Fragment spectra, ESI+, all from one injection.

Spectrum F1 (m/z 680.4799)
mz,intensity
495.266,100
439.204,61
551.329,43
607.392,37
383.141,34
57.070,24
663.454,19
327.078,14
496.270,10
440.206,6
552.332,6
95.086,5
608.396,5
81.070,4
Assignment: [M+NH4]+ of C42H63O4P, probably Tris(2,4-di-tert-butylphenyl)phosphate, CC(C)(C)c1ccc(OP(=O)(Oc2ccc(C(C)(C)C)cc2C(C)(C)C)Oc2ccc(C(C)(C)C)cc2C(C)(C)C)c(C(C)(C)C)c1. Likely class: Organic phosphoric acids and derivatives. Estimated probability 0.84. It comes off at 5.9 min.
Structure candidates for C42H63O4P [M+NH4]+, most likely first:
- Tris(2,4-di-tert-butylphenyl)phosphate, CC(C)(C)c1ccc(OP(=O)(Oc2ccc(C(C)(C)C)cc2C(C)(C)C)Oc2ccc(C(C)(C)C)cc2C(C)(C)C)c(C(C)(C)C)c1, p=0.84
- other, p=0.16
Assigned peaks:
- m/z 663.454 C42H64O4P+ (loss of NH3)
- m/z 607.392 C38H56O4P+ (loss of C4H11N)
- m/z 551.329 C34H48O4P+
- m/z 495.266 C30H40O4P+
- m/z 439.204 C26H32O4P+
- m/z 383.141 C22H24O4P+
- m/z 327.078 C18H16O4P+
- m/z 95.086 C7H11+
- m/z 81.070 C6H9+
- m/z 57.070 C4H9+

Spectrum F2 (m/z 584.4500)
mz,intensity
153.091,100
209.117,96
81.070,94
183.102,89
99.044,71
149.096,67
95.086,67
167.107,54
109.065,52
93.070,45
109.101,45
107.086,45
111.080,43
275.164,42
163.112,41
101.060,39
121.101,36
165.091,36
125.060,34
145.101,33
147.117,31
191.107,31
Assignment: Ion C33H62NO7+, likely [M+NH4]+ of C33H58O7; structure open. Estimated probability 0.88. It comes off at 5.9 min.
Assigned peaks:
- m/z 275.164 C17H23O3+
- m/z 209.117 C12H17O3+
- m/z 191.107 C12H15O2+
- m/z 183.102 C10H15O3+
- m/z 167.107 C10H15O2+
- m/z 165.091 C10H13O2+
- m/z 163.112 C11H15O+
- m/z 153.091 C9H13O2+
- m/z 147.117 C11H15+
- m/z 145.101 C11H13+
- m/z 125.060 C7H9O2+
- m/z 111.080 C7H11O+
- m/z 109.101 C8H13+
- m/z 109.065 C7H9O+
- m/z 107.086 C8H11+
- m/z 101.060 C5H9O2+
- m/z 99.044 C5H7O2+
- m/z 95.086 C7H11+
- m/z 93.070 C7H9+
- m/z 81.070 C6H9+

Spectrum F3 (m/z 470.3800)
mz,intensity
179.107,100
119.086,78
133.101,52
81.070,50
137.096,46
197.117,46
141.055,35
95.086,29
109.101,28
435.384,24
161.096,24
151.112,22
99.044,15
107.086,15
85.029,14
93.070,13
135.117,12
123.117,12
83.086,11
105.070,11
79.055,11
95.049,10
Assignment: Low-mass fragments fit 135.117 C10H15+, 123.117 C9H15+, 119.086 C9H11+, 109.101 C8H13+, 107.086 C8H11+, 105.070 C8H9+, 95.086 C7H11+, 93.070 C7H9+, 85.029 C4H5O2+, 83.086 C6H11+, 81.070 C6H9+, 79.055 C6H7+. It comes off at 5.9 min.

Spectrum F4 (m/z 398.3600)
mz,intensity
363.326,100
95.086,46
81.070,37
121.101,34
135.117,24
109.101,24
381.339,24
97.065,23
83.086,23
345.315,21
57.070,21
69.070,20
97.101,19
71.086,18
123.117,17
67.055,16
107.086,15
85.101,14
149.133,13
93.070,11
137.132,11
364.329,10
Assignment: Tentative composition C24H48NO3+. A better scan would help confirm this. Estimated probability 0.64. It comes off at 5.9 min.
Assigned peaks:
- m/z 381.339 C24H45O3+ (loss of NH3)
- m/z 363.326 C24H43O2+ (loss of H2O + NH3)
- m/z 345.315 C24H41O+ (loss of 2 H2O + NH3)
- m/z 149.133 C11H17+
- m/z 137.132 C10H17+
- m/z 135.117 C10H15+
- m/z 123.117 C9H15+
- m/z 109.101 C8H13+
- m/z 107.086 C8H11+
- m/z 97.101 C7H13+
- m/z 97.065 C6H9O+
- m/z 95.086 C7H11+
- m/z 93.070 C7H9+
- m/z 85.101 C6H13+
- m/z 83.086 C6H11+
- m/z 81.070 C6H9+
- m/z 71.086 C5H11+
- m/z 69.070 C5H9+
- m/z 67.055 C5H7+
- m/z 57.070 C4H9+

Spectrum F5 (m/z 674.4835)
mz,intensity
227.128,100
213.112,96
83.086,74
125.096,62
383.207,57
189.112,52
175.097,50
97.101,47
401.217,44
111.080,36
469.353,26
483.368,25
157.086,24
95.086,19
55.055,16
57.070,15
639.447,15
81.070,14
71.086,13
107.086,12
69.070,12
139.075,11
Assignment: Tentative composition C36H68NO10+. It comes off at 5.8 min.
Assigned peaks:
- m/z 639.447 C36H63O9+ (loss of H2O + NH3)
- m/z 483.368 C28H51O6+
- m/z 469.353 C27H49O6+
- m/z 401.217 C20H33O8+
- m/z 227.128 C12H19O4+
- m/z 213.112 C11H17O4+
- m/z 189.112 C9H17O4+
- m/z 175.097 C8H15O4+
- m/z 157.086 C8H13O3+
- m/z 139.075 C8H11O2+
- m/z 111.080 C7H11O+
- m/z 107.086 C8H11+
- m/z 97.101 C7H13+
- m/z 95.086 C7H11+
- m/z 83.086 C6H11+
- m/z 81.070 C6H9+
- m/z 71.086 C5H11+
- m/z 69.070 C5H9+
- m/z 57.070 C4H9+
- m/z 55.055 C4H7+

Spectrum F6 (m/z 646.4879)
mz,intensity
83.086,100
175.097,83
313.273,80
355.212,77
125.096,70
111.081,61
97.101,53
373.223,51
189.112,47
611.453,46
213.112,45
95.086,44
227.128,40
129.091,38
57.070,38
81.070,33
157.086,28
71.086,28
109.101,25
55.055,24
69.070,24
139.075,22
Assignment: Tentative composition C35H68NO9+. It comes off at 5.9 min.
Assigned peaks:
- m/z 611.453 C35H63O8+ (loss of H2O + NH3)
- m/z 373.223 C19H33O7+
- m/z 355.212 C19H31O6+
- m/z 313.273 C19H37O3+
- m/z 227.128 C12H19O4+
- m/z 213.112 C11H17O4+
- m/z 189.112 C9H17O4+
- m/z 175.097 C8H15O4+
- m/z 157.086 C8H13O3+
- m/z 139.075 C8H11O2+
- m/z 129.091 C7H13O2+
- m/z 111.081 C7H11O+
- m/z 109.101 C8H13+
- m/z 97.101 C7H13+
- m/z 95.086 C7H11+
- m/z 83.086 C6H11+
- m/z 81.070 C6H9+
- m/z 71.086 C5H11+
- m/z 69.070 C5H9+
- m/z 57.070 C4H9+
- m/z 55.055 C4H7+

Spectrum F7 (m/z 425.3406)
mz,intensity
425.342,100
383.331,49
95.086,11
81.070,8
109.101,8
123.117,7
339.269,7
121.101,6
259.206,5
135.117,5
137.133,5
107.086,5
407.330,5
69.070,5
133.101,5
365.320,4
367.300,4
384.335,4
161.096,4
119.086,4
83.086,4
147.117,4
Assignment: The ion is C29H45O2+. Likely class: Steroids and steroid derivatives. A better scan would help confirm this. Estimated probability 0.96. It comes off at 5.9 min.
Assigned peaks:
- m/z 425.342 C29H45O2+ precursor
- m/z 407.330 C29H43O+ (loss of H2O)
- m/z 383.331 C27H43O+ (loss of C2H2O)
- m/z 367.300 C26H39O+ (loss of C3H6O)
- m/z 365.320 C27H41+ (loss of C2H4O2)
- m/z 339.269 C24H35O+ (loss of C5H10O)
- m/z 259.206 C18H27O+
- m/z 161.096 C11H13O+
- m/z 147.117 C11H15+
- m/z 137.133 C10H17+
- m/z 135.117 C10H15+
- m/z 123.117 C9H15+
- m/z 119.086 C9H11+
- m/z 109.101 C8H13+
- m/z 107.086 C8H11+
- m/z 95.086 C7H11+
- m/z 83.086 C6H11+
- m/z 81.070 C6H9+
- m/z 69.070 C5H9+

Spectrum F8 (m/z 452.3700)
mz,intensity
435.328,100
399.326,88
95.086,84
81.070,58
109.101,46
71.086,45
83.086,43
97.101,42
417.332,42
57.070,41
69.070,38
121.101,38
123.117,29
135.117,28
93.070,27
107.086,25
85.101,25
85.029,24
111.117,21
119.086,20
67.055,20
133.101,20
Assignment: Mass differences fit H2O + NH3 to 417.332. Low-mass fragments fit 135.117 C10H15+, 123.117 C9H15+, 119.086 C9H11+, 111.117 C8H15+, 109.101 C8H13+, 107.086 C8H11+, 97.101 C7H13+, 95.086 C7H11+, 93.070 C7H9+, 85.101 C6H13+, 85.029 C4H5O2+, 83.086 C6H11+, 81.070 C6H9+, 71.086 C5H11+, 69.070 C5H9+, 67.055 C5H7+, 57.070 C4H9+. It comes off at 5.8 min.

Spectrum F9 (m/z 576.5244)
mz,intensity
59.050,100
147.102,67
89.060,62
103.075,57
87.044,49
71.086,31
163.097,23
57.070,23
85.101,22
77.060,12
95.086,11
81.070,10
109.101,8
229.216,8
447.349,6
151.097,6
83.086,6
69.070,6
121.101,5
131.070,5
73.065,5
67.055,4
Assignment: Low-mass fragments fit 109.101 C8H13+, 95.086 C7H11+, 89.060 C4H9O2+, 87.044 C4H7O2+, 85.101 C6H13+, 83.086 C6H11+, 81.070 C6H9+, 77.060 C3H9O2+, 71.086 C5H11+, 69.070 C5H9+, 59.050 C3H7O+, 57.070 C4H9+. Often a marker: 89.060 (polyethylene glycol unit); isomers are possible. It comes off at 5.9 min.

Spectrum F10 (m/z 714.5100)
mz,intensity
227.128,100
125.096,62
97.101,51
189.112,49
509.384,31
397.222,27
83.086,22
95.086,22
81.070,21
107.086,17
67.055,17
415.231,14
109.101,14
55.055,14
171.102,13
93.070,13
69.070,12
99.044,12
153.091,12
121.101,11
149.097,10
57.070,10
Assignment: Tentative composition C39H72NO10+. It comes off at 5.9 min.
Assigned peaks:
- m/z 509.384 C30H53O6+
- m/z 415.231 C21H35O8+
- m/z 397.222 C21H33O7+
- m/z 227.128 C12H19O4+
- m/z 189.112 C9H17O4+
- m/z 171.102 C9H15O3+
- m/z 153.091 C9H13O2+
- m/z 109.101 C8H13+
- m/z 107.086 C8H11+
- m/z 99.044 C5H7O2+
- m/z 97.101 C7H13+
- m/z 95.086 C7H11+
- m/z 93.070 C7H9+
- m/z 83.086 C6H11+
- m/z 81.070 C6H9+
- m/z 69.070 C5H9+
- m/z 67.055 C5H7+
- m/z 57.070 C4H9+
- m/z 55.055 C4H7+

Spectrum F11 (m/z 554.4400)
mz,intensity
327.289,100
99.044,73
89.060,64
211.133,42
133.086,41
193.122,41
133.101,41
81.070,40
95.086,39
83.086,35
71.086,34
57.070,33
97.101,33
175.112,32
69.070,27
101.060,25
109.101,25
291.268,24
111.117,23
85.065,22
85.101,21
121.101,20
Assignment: Ion C32H60NO6+, likely [M+NH4]+ of C32H56O6; structure open. A better scan would help confirm this. Estimated probability 0.84. It comes off at 5.8 min.
Assigned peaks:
- m/z 327.289 C20H39O3+
- m/z 291.268 C20H35O+
- m/z 211.133 C12H19O3+
- m/z 193.122 C12H17O2+
- m/z 175.112 C12H15O+
- m/z 111.117 C8H15+
- m/z 109.101 C8H13+
- m/z 101.060 C5H9O2+
- m/z 99.044 C5H7O2+
- m/z 97.101 C7H13+
- m/z 95.086 C7H11+
- m/z 85.101 C6H13+
- m/z 85.065 C5H9O+
- m/z 83.086 C6H11+
- m/z 81.070 C6H9+
- m/z 71.086 C5H11+
- m/z 69.070 C5H9+
- m/z 57.070 C4H9+

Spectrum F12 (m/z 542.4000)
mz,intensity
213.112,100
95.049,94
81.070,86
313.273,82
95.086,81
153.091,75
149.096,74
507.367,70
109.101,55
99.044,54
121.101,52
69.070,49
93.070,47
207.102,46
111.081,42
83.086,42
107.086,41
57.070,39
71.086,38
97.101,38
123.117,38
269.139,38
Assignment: Low-mass fragments fit 123.117 C9H15+, 109.101 C8H13+, 107.086 C8H11+, 97.101 C7H13+, 95.086 C7H11+, 93.070 C7H9+, 83.086 C6H11+, 81.070 C6H9+, 71.086 C5H11+, 69.070 C5H9+, 57.070 C4H9+. It comes off at 5.8 min.

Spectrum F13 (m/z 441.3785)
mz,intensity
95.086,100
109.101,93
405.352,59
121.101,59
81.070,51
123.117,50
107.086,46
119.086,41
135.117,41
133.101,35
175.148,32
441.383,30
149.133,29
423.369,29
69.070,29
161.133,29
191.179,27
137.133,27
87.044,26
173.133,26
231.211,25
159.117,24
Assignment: Mass differences fit H2O to 423.369. Low-mass fragments fit 173.133 C13H17+, 161.133 C12H17+, 159.117 C12H15+, 149.133 C11H17+, 137.133 C10H17+, 135.117 C10H15+, 123.117 C9H15+, 119.086 C9H11+, 109.101 C8H13+, 107.086 C8H11+, 95.086 C7H11+, 87.044 C4H7O2+, 81.070 C6H9+, 69.070 C5H9+. It comes off at 5.9 min.

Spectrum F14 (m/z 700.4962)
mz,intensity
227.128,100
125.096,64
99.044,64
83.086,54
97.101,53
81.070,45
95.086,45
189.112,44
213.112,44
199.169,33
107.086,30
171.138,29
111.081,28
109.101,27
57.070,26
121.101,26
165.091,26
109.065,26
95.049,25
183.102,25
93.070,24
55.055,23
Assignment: Tentative composition C38H70NO10+. It comes off at 5.9 min.
Assigned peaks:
- m/z 227.128 C12H19O4+
- m/z 213.112 C11H17O4+
- m/z 199.169 C12H23O2+
- m/z 189.112 C9H17O4+
- m/z 183.102 C10H15O3+
- m/z 171.138 C10H19O2+
- m/z 165.091 C10H13O2+
- m/z 111.081 C7H11O+
- m/z 109.101 C8H13+
- m/z 109.065 C7H9O+
- m/z 107.086 C8H11+
- m/z 99.044 C5H7O2+
- m/z 97.101 C7H13+
- m/z 95.086 C7H11+
- m/z 95.049 C6H7O+
- m/z 93.070 C7H9+
- m/z 83.086 C6H11+
- m/z 81.070 C6H9+
- m/z 57.070 C4H9+
- m/z 55.055 C4H7+

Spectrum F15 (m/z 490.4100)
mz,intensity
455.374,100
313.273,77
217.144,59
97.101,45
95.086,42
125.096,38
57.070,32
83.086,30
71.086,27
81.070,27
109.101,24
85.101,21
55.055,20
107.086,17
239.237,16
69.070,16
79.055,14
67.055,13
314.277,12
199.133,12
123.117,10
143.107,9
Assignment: Tentative composition C27H56NO6+. It comes off at 5.8 min.
Assigned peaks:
- m/z 455.374 C27H51O5+ (loss of H2O + NH3)
- m/z 313.273 C19H37O3+
- m/z 239.237 C16H31O+
- m/z 217.144 C11H21O4+
- m/z 199.133 C11H19O3+
- m/z 143.107 C8H15O2+
- m/z 123.117 C9H15+
- m/z 109.101 C8H13+
- m/z 107.086 C8H11+
- m/z 97.101 C7H13+
- m/z 95.086 C7H11+
- m/z 85.101 C6H13+
- m/z 83.086 C6H11+
- m/z 81.070 C6H9+
- m/z 79.055 C6H7+
- m/z 71.086 C5H11+
- m/z 69.070 C5H9+
- m/z 67.055 C5H7+
- m/z 57.070 C4H9+
- m/z 55.055 C4H7+

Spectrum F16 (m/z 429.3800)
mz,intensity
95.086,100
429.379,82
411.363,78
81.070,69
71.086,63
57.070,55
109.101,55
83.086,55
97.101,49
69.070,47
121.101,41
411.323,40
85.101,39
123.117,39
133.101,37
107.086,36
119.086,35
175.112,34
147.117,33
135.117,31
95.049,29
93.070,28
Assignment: Low-mass fragments fit 147.117 C11H15+, 135.117 C10H15+, 123.117 C9H15+, 119.086 C9H11+, 109.101 C8H13+, 107.086 C8H11+, 97.101 C7H13+, 95.086 C7H11+, 93.070 C7H9+, 85.101 C6H13+, 83.086 C6H11+, 81.070 C6H9+, 71.086 C5H11+, 69.070 C5H9+, 57.070 C4H9+. It comes off at 5.8 min.

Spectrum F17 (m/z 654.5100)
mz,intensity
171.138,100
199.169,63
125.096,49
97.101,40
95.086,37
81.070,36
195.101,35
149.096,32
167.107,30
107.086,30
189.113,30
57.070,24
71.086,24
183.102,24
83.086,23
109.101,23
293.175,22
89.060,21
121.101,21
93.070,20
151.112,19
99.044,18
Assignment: Tentative formulas, best first: C41H68NO5+ (100% of fragment height). If right, neutral C41H64O5, [M+NH4]+. Assuming C41H68NO5+: fragment formulas: 293.175 C17H25O4+, 199.169 C12H23O2+, 195.101 C11H15O3+, 189.113 C9H17O4+, 183.102 C10H15O3+, 171.138 C10H19O2+, 167.107 C10H15O2+, 151.112 C10H15O+, 109.101 C8H13+, 107.086 C8H11+, 99.044 C5H7O2+, 97.101 C7H13+, 95.086 C7H11+, 93.070 C7H9+, 83.086 C6H11+, 81.070 C6H9+, 71.086 C5H11+, 57.070 C4H9+. It comes off at 5.9 min.

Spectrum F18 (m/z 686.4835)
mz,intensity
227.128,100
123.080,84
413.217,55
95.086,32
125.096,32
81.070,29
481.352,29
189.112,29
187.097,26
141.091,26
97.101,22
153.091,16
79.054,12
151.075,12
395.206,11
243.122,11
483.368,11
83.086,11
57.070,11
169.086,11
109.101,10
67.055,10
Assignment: Tentative composition C37H68NO10+. It comes off at 5.9 min.
Assigned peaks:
- m/z 483.368 C28H51O6+
- m/z 481.352 C28H49O6+
- m/z 413.217 C21H33O8+
- m/z 243.122 C12H19O5+
- m/z 227.128 C12H19O4+
- m/z 189.112 C9H17O4+
- m/z 187.097 C9H15O4+
- m/z 169.086 C9H13O3+
- m/z 153.091 C9H13O2+
- m/z 151.075 C9H11O2+
- m/z 141.091 C8H13O2+
- m/z 109.101 C8H13+
- m/z 97.101 C7H13+
- m/z 95.086 C7H11+
- m/z 83.086 C6H11+
- m/z 81.070 C6H9+
- m/z 79.054 C6H7+
- m/z 67.055 C5H7+
- m/z 57.070 C4H9+

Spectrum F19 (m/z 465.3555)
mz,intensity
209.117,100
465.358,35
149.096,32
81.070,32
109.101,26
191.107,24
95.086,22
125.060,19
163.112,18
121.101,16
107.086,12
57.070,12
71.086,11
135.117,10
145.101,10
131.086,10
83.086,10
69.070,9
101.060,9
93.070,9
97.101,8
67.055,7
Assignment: Tentative composition C28H49O5+. Possibly formed in the source. Estimated probability 0.71. It comes off at 5.9 min.
Assigned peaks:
- m/z 465.358 C28H49O5+ precursor
- m/z 209.117 C12H17O3+
- m/z 191.107 C12H15O2+
- m/z 163.112 C11H15O+
- m/z 145.101 C11H13+
- m/z 135.117 C10H15+
- m/z 131.086 C10H11+
- m/z 125.060 C7H9O2+
- m/z 109.101 C8H13+
- m/z 107.086 C8H11+
- m/z 101.060 C5H9O2+
- m/z 97.101 C7H13+
- m/z 95.086 C7H11+
- m/z 93.070 C7H9+
- m/z 83.086 C6H11+
- m/z 81.070 C6H9+
- m/z 71.086 C5H11+
- m/z 69.070 C5H9+
- m/z 67.055 C5H7+
- m/z 57.070 C4H9+

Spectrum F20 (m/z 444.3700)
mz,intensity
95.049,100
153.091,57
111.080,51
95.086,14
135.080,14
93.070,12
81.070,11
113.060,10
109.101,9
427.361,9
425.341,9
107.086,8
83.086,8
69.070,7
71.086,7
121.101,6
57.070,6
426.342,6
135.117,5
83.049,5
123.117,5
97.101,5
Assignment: Tentative composition C25H50NO5+. Estimated probability 0.69. It comes off at 5.8 min.
Assigned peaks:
- m/z 153.091 C9H13O2+
- m/z 135.117 C10H15+
- m/z 123.117 C9H15+
- m/z 113.060 C6H9O2+
- m/z 111.080 C7H11O+
- m/z 109.101 C8H13+
- m/z 107.086 C8H11+
- m/z 97.101 C7H13+
- m/z 95.086 C7H11+
- m/z 95.049 C6H7O+
- m/z 93.070 C7H9+
- m/z 83.086 C6H11+
- m/z 83.049 C5H7O+
- m/z 81.070 C6H9+
- m/z 71.086 C5H11+
- m/z 69.070 C5H9+
- m/z 57.070 C4H9+

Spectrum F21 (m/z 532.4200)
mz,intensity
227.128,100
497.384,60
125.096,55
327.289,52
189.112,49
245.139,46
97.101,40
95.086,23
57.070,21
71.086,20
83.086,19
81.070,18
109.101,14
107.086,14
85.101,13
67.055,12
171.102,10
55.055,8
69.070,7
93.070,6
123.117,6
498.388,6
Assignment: Tentative composition C29H58NO7+. It comes off at 5.9 min.
Assigned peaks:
- m/z 497.384 C29H53O6+ (loss of H2O + NH3)
- m/z 327.289 C20H39O3+
- m/z 245.139 C12H21O5+
- m/z 227.128 C12H19O4+
- m/z 189.112 C9H17O4+
- m/z 171.102 C9H15O3+
- m/z 123.117 C9H15+
- m/z 109.101 C8H13+
- m/z 107.086 C8H11+
- m/z 97.101 C7H13+
- m/z 95.086 C7H11+
- m/z 93.070 C7H9+
- m/z 85.101 C6H13+
- m/z 83.086 C6H11+
- m/z 81.070 C6H9+
- m/z 71.086 C5H11+
- m/z 69.070 C5H9+
- m/z 67.055 C5H7+
- m/z 57.070 C4H9+
- m/z 55.055 C4H7+

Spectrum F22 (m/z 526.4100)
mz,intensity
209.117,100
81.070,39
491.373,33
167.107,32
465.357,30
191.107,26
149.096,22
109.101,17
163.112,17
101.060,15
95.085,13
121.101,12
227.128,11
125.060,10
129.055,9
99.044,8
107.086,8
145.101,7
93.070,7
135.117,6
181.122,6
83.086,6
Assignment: Ion C30H56NO6+, likely [M+NH4]+ of C30H52O6; structure open. Estimated probability 0.78. It comes off at 5.9 min.
Assigned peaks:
- m/z 491.373 C30H51O5+ (loss of H2O + NH3)
- m/z 465.357 C28H49O5+ (loss of C2H7NO)
- m/z 227.128 C12H19O4+
- m/z 209.117 C12H17O3+
- m/z 191.107 C12H15O2+
- m/z 181.122 C11H17O2+
- m/z 167.107 C10H15O2+
- m/z 163.112 C11H15O+
- m/z 145.101 C11H13+
- m/z 135.117 C10H15+
- m/z 129.055 C6H9O3+
- m/z 125.060 C7H9O2+
- m/z 109.101 C8H13+
- m/z 107.086 C8H11+
- m/z 101.060 C5H9O2+
- m/z 99.044 C5H7O2+
- m/z 95.085 C7H11+
- m/z 93.070 C7H9+
- m/z 83.086 C6H11+
- m/z 81.070 C6H9+

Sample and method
Organism or sample type: Homo sapiens
Acquired on: Q Exactive
Study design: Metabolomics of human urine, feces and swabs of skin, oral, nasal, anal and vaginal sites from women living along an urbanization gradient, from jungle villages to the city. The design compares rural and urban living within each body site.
Run details: clinical group: healthy; extract: ethanol-water (9:1); material: oral cavity; method: C18 positive ESI, Q Exactive
Dataset: Amerindians UrbanizationGradient
Accession: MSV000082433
